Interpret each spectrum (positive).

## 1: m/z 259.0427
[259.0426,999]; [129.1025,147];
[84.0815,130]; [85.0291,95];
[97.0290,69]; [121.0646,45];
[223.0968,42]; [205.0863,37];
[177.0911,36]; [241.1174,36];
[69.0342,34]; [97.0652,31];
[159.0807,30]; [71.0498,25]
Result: By mass alone: 97.0290 C5H5O2+, 85.0291 C4H5O2+, 71.0498 C4H7O+, 69.0342 C4H5O+. Formula: undetermined. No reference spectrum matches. CE 27.5.

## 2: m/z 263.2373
[263.2372,999] "C18H31O+ (precursor)"; [81.0706,952] "C6H9+";
[95.0862,881] "C7H11+"; [67.0551,836] "C5H7+";
[109.1016,417] "C8H13+"; [245.2268,375] "C18H29+ loss of H2O";
[93.0705,253] "C7H9+"; [79.0550,246] "C6H7+";
[123.1172,194] "C9H15+"; [91.0549,189] "C7H7+";
[69.0707,178] "C5H9+"; [121.1015,163] "C9H13+";
[133.1015,163] "C10H13+"; [55.0552,157] "C4H7+"
Result: The ion is C18H31O+. Likely class: Fatty Acyls. (p = 1.00). CE 27.5.

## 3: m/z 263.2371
[81.0706,999] "C6H9+"; [263.2371,926] "C18H31O+ (precursor)";
[95.0861,901] "C7H11+"; [67.0551,835] "C5H7+";
[109.1016,424] "C8H13+"; [245.2266,360] "C18H29+ loss of H2O";
[93.0705,255] "C7H9+"; [123.1172,208] "C9H15+";
[79.0549,187] "C6H7+"; [121.1015,163] "C9H13+";
[69.0707,158] "C5H9+"; [91.0548,154] "C7H7+";
[107.0860,147] "C8H11+"; [55.0551,145] "C4H7+"
Result: The ion is C18H31O+. Likely class: Fatty Acyls. (p = 1.00). CE 27.5.

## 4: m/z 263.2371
[81.0706,999] "C6H9+"; [67.0551,852] "C5H7+";
[95.0861,793] "C7H11+"; [263.2371,778] "C18H31O+ (precursor)";
[109.1016,439] "C8H13+"; [245.2268,382] "C18H29+ loss of H2O";
[93.0705,249] "C7H9+"; [79.0550,217] "C6H7+";
[69.0707,195] "C5H9+"; [91.0549,188] "C7H7+";
[121.1016,182] "C9H13+"; [123.1171,178] "C9H15+";
[133.1013,159] "C10H13+"; [107.0859,145] "C8H11+"
Result: The ion is C18H31O+. Likely class: Fatty Acyls. (p = 1.00). CE 27.5.

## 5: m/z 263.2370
[81.0706,999] "C6H9+"; [67.0551,904] "C5H7+";
[263.2370,891] "C18H31O+ (precursor)"; [95.0861,877] "C7H11+";
[109.1016,423] "C8H13+"; [245.2265,396] "C18H29+ loss of H2O";
[93.0704,244] "C7H9+"; [79.0549,207] "C6H7+";
[123.1169,196] "C9H15+"; [121.1014,188] "C9H13+";
[91.0548,184] "C7H7+"; [55.0551,183] "C4H7+";
[69.0707,168] "C5H9+"; [133.1013,166] "C10H13+"
Result: The ion is C18H31O+. Likely class: Fatty Acyls. (p = 1.00). CE 27.5.

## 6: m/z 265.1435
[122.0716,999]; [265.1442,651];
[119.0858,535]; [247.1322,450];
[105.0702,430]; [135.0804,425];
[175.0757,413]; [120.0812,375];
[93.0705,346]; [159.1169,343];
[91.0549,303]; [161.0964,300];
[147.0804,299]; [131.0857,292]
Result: Losses from the precursor: C6H10O4 to 119.0858. By mass alone: 159.1169 C12H15+, 135.0804 C9H11O+, 131.0857 C10H11+, 122.0716 C6H8N3+, 120.0812 C8H10N+, 119.0858 C9H11+, 105.0702 C8H9+, 93.0705 C7H9+, 91.0549 C7H7+. Possible markers: 120.0812 (phenylalanine immonium), 91.0549 (benzyl or tropylium). Formula: undetermined. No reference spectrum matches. CE 27.5.

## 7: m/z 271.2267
[95.0861,999] "C7H11+"; [81.0706,739] "C6H9+";
[67.0551,500] "C5H7+"; [109.1016,464] "C8H13+";
[69.0707,380] "C5H9+"; [83.0862,251] "C6H11+";
[123.1171,232] "C9H15+"; [207.2108,208] "C15H27+ loss of CH2O2 + H2O";
[55.0551,156] "C4H7+"; [225.2212,135] "C15H29O+ loss of CH2O2";
[159.0808,132]; [97.1017,128] "C7H13+";
[137.1327,124] "C10H17+"; [57.0708,121] "C4H9+"
Result: C16H31O3+; most likely C16H30O3 as [M+H]+. No structure assigned. (p = 0.82). CE 27.5.

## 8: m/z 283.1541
[227.1279,999] "C12H19O4+ loss of C3H4O"; [163.1120,539] "C11H15O+";
[135.1170,370] "C10H15+"; [283.1530,364] "C15H23O5+ (precursor)";
[95.0874,270]; [93.0717,255];
[145.1013,255] "C11H13+"; [107.0860,216] "C8H11+";
[79.0561,194]; [81.0718,135];
[181.1226,124] "C11H17O2+"; [67.0561,118];
[121.1016,111] "C9H13+"; [119.0859,99] "C9H11+"
Result: C15H23O5+; most likely C15H22O5 as [M+H]+. No structure assigned. (p = 0.81). CE 27.5.

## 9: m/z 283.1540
[227.1279,999] "C12H19O4+ loss of C3H4O"; [163.1120,598] "C11H15O+";
[135.1169,426] "C10H15+"; [283.1541,400] "C15H23O5+ (precursor)";
[93.0704,338] "C7H9+"; [95.0861,327] "C7H11+";
[145.1013,297] "C11H13+"; [107.0860,220] "C8H11+";
[79.0550,219] "C6H7+"; [81.0706,175] "C6H9+";
[67.0551,150] "C5H7+"; [181.1221,141] "C11H17O2+";
[55.0551,115] "C4H7+"; [121.1016,113] "C9H13+"
Result: C15H23O5+; most likely C15H22O5 as [M+H]+. No structure assigned. (p = 0.81). CE 27.5.

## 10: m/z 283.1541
[227.1280,999] "C12H19O4+ loss of C3H4O"; [163.1120,539] "C11H15O+";
[135.1171,391] "C10H15+"; [283.1541,362] "C15H23O5+ (precursor)";
[95.0862,323] "C7H11+"; [93.0705,315] "C7H9+";
[145.1014,264] "C11H13+"; [107.0860,229] "C8H11+";
[79.0550,228] "C6H7+"; [81.0706,160] "C6H9+";
[181.1226,150] "C11H17O2+"; [67.0551,139] "C5H7+";
[121.1016,106] "C9H13+"; [57.0344,99] "C3H5O+"
Result: C15H23O5+; most likely C15H22O5 as [M+H]+. No structure assigned. (p = 0.81). CE 27.5.

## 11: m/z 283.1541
[227.1279,999] "C12H19O4+ loss of C3H4O"; [163.1119,581] "C11H15O+";
[135.1170,477] "C10H15+"; [283.1540,397] "C15H23O5+ (precursor)";
[93.0705,339] "C7H9+"; [95.0861,311] "C7H11+";
[145.1013,266] "C11H13+"; [79.0549,261] "C6H7+";
[107.0859,251] "C8H11+"; [67.0551,182] "C5H7+";
[81.0706,166] "C6H9+"; [181.1224,138] "C11H17O2+";
[121.1014,120] "C9H13+"; [57.0344,118] "C3H5O+"
Result: C15H23O5+; most likely C15H22O5 as [M+H]+. No structure assigned. (p = 0.81). CE 27.5.

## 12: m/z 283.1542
[227.1279,999] "C12H19O4+ loss of C3H4O"; [163.1119,545] "C11H15O+";
[135.1169,398] "C10H15+"; [283.1540,353] "C15H23O5+ (precursor)";
[93.0705,313] "C7H9+"; [95.0861,300] "C7H11+";
[107.0861,234] "C8H11+"; [145.1013,213] "C11H13+";
[79.0550,200] "C6H7+"; [81.0707,187] "C6H9+";
[181.1223,143] "C11H17O2+"; [67.0551,139] "C5H7+";
[121.1016,100] "C9H13+"; [55.0552,95] "C4H7+"
Result: C15H23O5+; most likely C15H22O5 as [M+H]+. No structure assigned. (p = 0.81). CE 27.5.

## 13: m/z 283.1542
[227.1278,999] "C12H19O4+ loss of C3H4O"; [163.1118,524] "C11H15O+";
[135.1170,416] "C10H15+"; [283.1531,387] "C15H23O5+ (precursor)";
[93.0705,341] "C7H9+"; [95.0861,341] "C7H11+";
[145.1012,267] "C11H13+"; [79.0550,249] "C6H7+";
[107.0860,233] "C8H11+"; [81.0706,210] "C6H9+";
[67.0551,170] "C5H7+"; [121.1016,165] "C9H13+";
[181.1224,135] "C11H17O2+"; [55.0551,112] "C4H7+"
Result: C15H23O5+; most likely C15H22O5 as [M+H]+. No structure assigned. (p = 0.81). CE 27.5.

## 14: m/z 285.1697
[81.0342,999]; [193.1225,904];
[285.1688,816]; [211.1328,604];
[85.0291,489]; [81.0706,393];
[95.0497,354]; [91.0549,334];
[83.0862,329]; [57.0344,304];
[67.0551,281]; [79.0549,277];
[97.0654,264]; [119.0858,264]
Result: By mass alone: 119.0858 C9H11+, 97.0654 C6H9O+, 95.0497 C6H7O+, 91.0549 C7H7+, 85.0291 C4H5O2+, 83.0862 C6H11+, 81.0706 C6H9+, 81.0342 C5H5O+, 79.0549 C6H7+. Possible markers: 91.0549 (benzyl or tropylium). Formula: undetermined. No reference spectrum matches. CE 27.5.

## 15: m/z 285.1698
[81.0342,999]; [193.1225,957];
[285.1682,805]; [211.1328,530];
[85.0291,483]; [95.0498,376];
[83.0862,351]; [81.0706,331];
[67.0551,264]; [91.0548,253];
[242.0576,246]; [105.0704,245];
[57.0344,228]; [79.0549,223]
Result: By mass alone: 105.0704 C8H9+, 95.0498 C6H7O+, 91.0548 C7H7+, 85.0291 C4H5O2+, 83.0862 C6H11+, 81.0706 C6H9+, 81.0342 C5H5O+, 79.0549 C6H7+. Possible markers: 91.0548 (benzyl or tropylium). Formula: undetermined. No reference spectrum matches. CE 27.5.

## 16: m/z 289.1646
[235.1329,999] "C14H19O3+ loss of 3 H2O"; [217.1225,860] "C14H17O2+ loss of H8O4";
[253.1430,764]; [137.0598,533] "C8H9O2+";
[127.0392,499] "C6H7O3+"; [189.1275,485] "C13H17O+";
[171.1171,477] "C13H15+"; [81.0706,456] "C6H9+";
[101.0602,391] "C5H9O2+"; [105.0704,378] "C8H9+";
[79.0550,356] "C6H7+"; [123.0808,339] "C8H11O+";
[111.0445,302] "C6H7O2+"; [67.0551,293] "C5H7+"
Result: Tentatively the lipid FA 14:2;O4 (C14H24O6, [M+H]+). (p = 0.55). CE 27.5.

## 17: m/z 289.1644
[127.0392,999] "C6H7O3+"; [217.1224,781] "C14H17O2+ loss of H8O4";
[235.1329,715] "C14H19O3+ loss of 3 H2O"; [121.0651,676] "C8H9O+";
[99.0446,642] "C5H7O2+"; [93.0705,519] "C7H9+";
[253.1434,470] "C14H21O4+ loss of 2 H2O"; [85.0291,390] "C4H5O2+";
[147.1169,380] "C11H15+"; [105.0703,353] "C8H9+";
[81.0706,352] "C6H9+"; [81.0342,327] "C5H5O+";
[107.0859,316] "C8H11+"; [95.0861,302] "C7H11+"
Result: C14H25O6+; most likely C14H24O6 as [M+H]+. No structure assigned. (p = 0.85). CE 27.5.

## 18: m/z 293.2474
[81.0706,999] "C6H9+"; [67.0551,961] "C5H7+";
[95.0861,896] "C7H11+"; [109.1016,328] "C8H13+";
[293.2477,208] "C19H33O2+ (precursor)"; [79.0550,165] "C6H7+";
[93.0706,162] "C7H9+"; [123.1172,160] "C9H15+";
[137.1326,111] "C10H17+"; [69.0706,95] "C5H9+";
[107.0861,95] "C8H11+"; [55.0551,92] "C4H7+";
[131.0858,88] "C10H11+"; [261.2209,87]
Result: Tentatively the lipid FA 18:3 methyl ester (C19H32O2, [M+H]+). (p = 0.59). CE 27.5.

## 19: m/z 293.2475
[81.0706,999] "C6H9+"; [67.0551,883] "C5H7+";
[95.0861,715] "C7H11+"; [109.1016,404] "C8H13+";
[293.2467,327] "C19H33O2+ (precursor)"; [123.1171,255] "C9H15+";
[79.0549,150] "C6H7+"; [93.0705,128] "C7H9+";
[69.0707,122] "C5H9+"; [55.0551,100] "C4H7+";
[137.1326,95] "C10H17+"; [107.0860,91] "C8H11+";
[261.2213,89] "C18H29O+ loss of CH4O"; [121.1015,81] "C9H13+"
Result: Tentatively the lipid FA 18:3 methyl ester (C19H32O2, [M+H]+). (p = 0.59). CE 27.5.

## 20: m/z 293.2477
[81.0706,999] "C6H9+"; [95.0862,782] "C7H11+";
[137.1327,659] "C10H17+"; [109.1016,366] "C8H13+";
[293.2475,334] "C19H33O2+ (precursor)"; [67.0551,278] "C5H7+";
[123.1172,260] "C9H15+"; [69.0707,249] "C5H9+";
[93.0705,157] "C7H9+"; [275.2007,147];
[55.0551,139] "C4H7+"; [107.0860,139] "C8H11+";
[79.0550,115] "C6H7+"; [97.1018,99] "C7H13+"
Result: Tentatively the lipid FA 18:3 methyl ester (C19H32O2, [M+H]+). (p = 0.51). CE 27.5.

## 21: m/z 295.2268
[277.2162,999]; [81.0706,290] "C6H9+";
[79.0549,231] "C6H7+"; [93.0704,228] "C7H9+";
[55.0551,225] "C4H7+"; [67.0551,223] "C5H7+";
[107.0860,181] "C8H11+"; [95.0860,175] "C7H11+";
[259.2060,174] "C18H27O+ loss of 2 H2O"; [97.0655,155] "C6H9O+";
[249.2216,155] "C17H29O+ loss of CH2O2"; [105.0703,141] "C8H9+";
[221.1171,126]; [161.1331,122] "C12H17+"
Result: The ion is C18H31O3+. (p = 1.00). CE 27.5.

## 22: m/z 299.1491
[299.1491,999] "C15H23O6+ (precursor)"; [133.1014,668] "C10H13+";
[99.0082,461] "C4H3O3+"; [161.0963,430] "C11H13O+";
[225.1123,427] "C12H17O4+ loss of C3H6O2"; [91.0549,386] "C7H7+";
[55.0552,369] "C4H7+"; [81.0706,351] "C6H9+";
[57.0345,287] "C3H5O+"; [105.0704,279] "C8H9+";
[93.0705,271] "C7H9+"; [179.1069,267] "C11H15O2+";
[189.0912,266] "C12H13O2+"; [83.0863,250] "C6H11+"
Result: C15H23O6+; most likely C15H22O6 as [M+H]+. No structure assigned. (p = 0.80). CE 27.5.

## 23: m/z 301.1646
[227.1278,999] "C12H19O4+ loss of C3H6O2"; [283.1537,482];
[163.1118,464] "C11H15O+"; [135.1170,366] "C10H15+";
[95.0861,362] "C7H11+"; [93.0704,344] "C7H9+";
[145.1012,252] "C11H13+"; [79.0550,249] "C6H7+";
[107.0859,245] "C8H11+"; [81.0706,236] "C6H9+";
[67.0550,188] "C5H7+"; [119.0859,169] "C9H11+";
[121.1015,154] "C9H13+"; [105.0701,125] "C8H9+"
Result: C15H25O6+; most likely C15H24O6 as [M+H]+. No structure assigned. (p = 0.73). CE 27.5.

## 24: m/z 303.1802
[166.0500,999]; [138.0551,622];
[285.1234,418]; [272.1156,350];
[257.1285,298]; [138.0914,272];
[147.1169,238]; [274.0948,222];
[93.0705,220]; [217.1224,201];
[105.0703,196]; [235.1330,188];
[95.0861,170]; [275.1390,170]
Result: By mass alone: 138.0914 C8H12NO+, 138.0551 C7H8NO2+, 95.0861 C7H11+, 93.0705 C7H9+. Formula: undetermined. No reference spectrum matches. CE 27.5.

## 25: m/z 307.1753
[127.0393,999] "C6H7O3+"; [85.0291,848] "C4H5O2+";
[103.0395,812] "C4H7O3+"; [235.1332,561] "C14H19O3+ loss of H8O4";
[253.1436,464] "C14H21O4+ loss of 3 H2O"; [99.0446,458] "C5H7O2+";
[217.1225,388] "C14H17O2+ loss of H10O5"; [145.0498,321] "C6H9O4+";
[69.0343,299] "C4H5O+"; [97.0291,266] "C5H5O2+";
[81.0343,256] "C5H5O+"; [189.1275,256] "C13H17O+";
[109.0289,231] "C6H5O2+"; [171.1169,222] "C13H15+"
Result: Ion formula probably C14H27O7+. (p = 0.63). CE 27.5.

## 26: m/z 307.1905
[289.1799,999] "C18H25O3+ loss of H2O"; [57.0344,996] "C3H5O+";
[83.0499,746] "C5H7O+"; [107.0497,725] "C7H7O+";
[111.0446,547] "C6H7O2+"; [233.1537,522] "C15H21O2+ loss of C3H6O2";
[91.0549,508] "C7H7+"; [67.0551,507] "C5H7+";
[81.0706,478] "C6H9+"; [93.0705,440] "C7H9+";
[79.0549,439] "C6H7+"; [105.0704,419] "C8H9+";
[55.0551,406] "C4H7+"; [95.0862,385] "C7H11+"
Result: Tentatively the lipid FA 18:5;O2 (C18H26O4, [M+H]+). (p = 0.50). CE 27.5.

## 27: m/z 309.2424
[179.1432,999] "C12H19O+"; [277.2162,607] "C18H29O2+ loss of CH4O";
[93.0705,541] "C7H9+"; [71.0864,518] "C5H11+";
[99.0810,497] "C6H11O+"; [81.0706,413] "C6H9+";
[67.0551,406] "C5H7+"; [79.0550,368] "C6H7+";
[95.0861,329] "C7H11+"; [135.1170,322] "C10H15+";
[91.0549,265] "C7H7+"; [107.0859,264] "C8H11+";
[121.1016,238] "C9H13+"; [55.0551,173] "C4H7+"
Result: Tentatively the lipid FA 18:3;O methyl ester (C19H32O3, [M+H]+). (p = 0.65). CE 27.5.

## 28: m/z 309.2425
[277.2163,999] "C18H29O2+ loss of CH4O"; [67.0551,746] "C5H7+";
[81.0706,638] "C6H9+"; [93.0704,483] "C7H9+";
[79.0549,458] "C6H7+"; [95.0861,448] "C7H11+";
[71.0863,374] "C5H11+"; [107.0860,349] "C8H11+";
[99.0810,344] "C6H11O+"; [55.0551,329] "C4H7+";
[69.0707,329] "C5H9+"; [91.0548,273] "C7H7+";
[105.0704,266] "C8H9+"; [309.2422,232] "C19H33O3+ (precursor)"
Result: Tentatively the lipid FA 18:3;O methyl ester (C19H32O3, [M+H]+). (p = 0.63). CE 27.5.

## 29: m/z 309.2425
[277.2163,999] "C18H29O2+ loss of CH4O"; [81.0342,474] "C5H5O+";
[67.0551,410] "C5H7+"; [81.0706,367] "C6H9+";
[151.1119,336] "C10H15O+"; [69.0707,311] "C5H9+";
[93.0705,297] "C7H9+"; [95.0497,274] "C6H7O+";
[79.0550,261] "C6H7+"; [55.0551,209] "C4H7+";
[95.0860,176] "C7H11+"; [107.0861,171] "C8H11+";
[105.0703,161] "C8H9+"; [91.0548,149] "C7H7+"
Result: Tentatively the lipid FA 18:3;O methyl ester (C19H32O3, [M+H]+). (p = 0.63). CE 27.5.

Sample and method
Source given for the study: Canna indica
Acquired on: Q Exactive
Data set: Reference metabolome of Canna indica, several tissues, redundant spectra removed
